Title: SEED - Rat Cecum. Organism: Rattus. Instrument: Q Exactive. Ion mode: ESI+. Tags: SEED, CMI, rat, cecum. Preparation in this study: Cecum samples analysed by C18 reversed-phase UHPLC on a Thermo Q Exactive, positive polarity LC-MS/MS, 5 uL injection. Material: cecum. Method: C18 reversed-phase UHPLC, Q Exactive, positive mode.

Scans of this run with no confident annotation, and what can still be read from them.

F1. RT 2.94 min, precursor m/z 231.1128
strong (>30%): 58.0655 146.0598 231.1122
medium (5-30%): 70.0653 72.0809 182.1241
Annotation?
Main product ions: 146.0598 C9H8NO+, 72.0809 C4H10N+, 70.0653 C4H8N+, 58.0655 C3H8N+. C13H15N2O2+; most likely C13H14N2O2 as [M+H]+. No structure assigned.

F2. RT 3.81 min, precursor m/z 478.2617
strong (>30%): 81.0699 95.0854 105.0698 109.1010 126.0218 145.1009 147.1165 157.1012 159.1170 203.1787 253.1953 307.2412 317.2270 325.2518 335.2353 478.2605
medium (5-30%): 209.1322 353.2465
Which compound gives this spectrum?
Assigned ions: 325.2518 C23H33O+, 307.2412 C23H31+, 126.0218 C2H8NO3S+. Composition C26H40NO5S+; not identified further. Likely class: Steroids and steroid derivatives.

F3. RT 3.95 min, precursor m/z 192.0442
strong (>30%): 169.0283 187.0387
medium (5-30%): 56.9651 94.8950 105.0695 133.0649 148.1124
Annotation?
Unknown.

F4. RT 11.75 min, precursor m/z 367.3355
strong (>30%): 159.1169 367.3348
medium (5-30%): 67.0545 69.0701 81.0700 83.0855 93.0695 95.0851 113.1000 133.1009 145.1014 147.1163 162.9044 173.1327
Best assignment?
Composition C27H43+; not identified further. Likely class: Steroids and steroid derivatives. A better scan would help confirm this.
